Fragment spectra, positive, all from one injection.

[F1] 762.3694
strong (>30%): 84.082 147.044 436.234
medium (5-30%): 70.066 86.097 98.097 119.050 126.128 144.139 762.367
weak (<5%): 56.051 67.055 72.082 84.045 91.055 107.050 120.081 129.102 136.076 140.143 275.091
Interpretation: Low-mass fragments fit 144.139 C8H18NO+, 126.128 C8H16N+, 98.097 C6H12N+, 86.097 C5H12N+, 84.082 C5H10N+. Commonly read as 84.082 (lysine or pipecolate immonium), though other structures fit. Energy setting: 27.5.

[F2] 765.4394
strong (>30%): 765.440 [C39H66NaO13+ precursor]
medium (5-30%): 61.029 [C2H5O2+] 81.071 [C6H9+] 93.070 [C7H9+] 97.029 [C5H5O2+] 519.293 [C27H44NaO8+]
weak (<5%): 55.055 [C4H7+] 57.034 [C3H5O+] 67.055 [C5H7+] 69.034 [C4H5O+] 69.071 [C5H9+] 73.029 [C3H5O2+] 79.055 [C6H7+] 81.034 [C5H5O+] 91.040 [C3H7O3+] 91.055 [C7H7+] 95.086 [C7H11+] 105.070 [C8H9+] 107.086 [C8H11+] 119.086 [C9H11+] 121.102 [C9H13+] 243.084 [C9H16NaO6+] 269.137 [C12H22NaO5+] 335.257 [C19H36NaO3+] 443.189 469.207 487.218 747.424
Interpretation: Ion C39H66NaO13+, likely [M+Na]+ of C39H66O13; structure open. Confidence 0.81. Energy setting: 27.5.

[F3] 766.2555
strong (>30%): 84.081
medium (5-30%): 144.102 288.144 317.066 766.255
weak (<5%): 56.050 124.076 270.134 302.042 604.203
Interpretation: Low-mass fragments fit 144.102 C7H14NO2+, 84.081 C5H10N+. Commonly read as 84.081 (lysine or pipecolate immonium), though other structures fit. Energy setting: 27.5.

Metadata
Source given for the study: Sedum alfredii
MS platform: Q Exactive
Title: Reference metabolome of Sedum alfredii, several tissues, redundant spectra removed
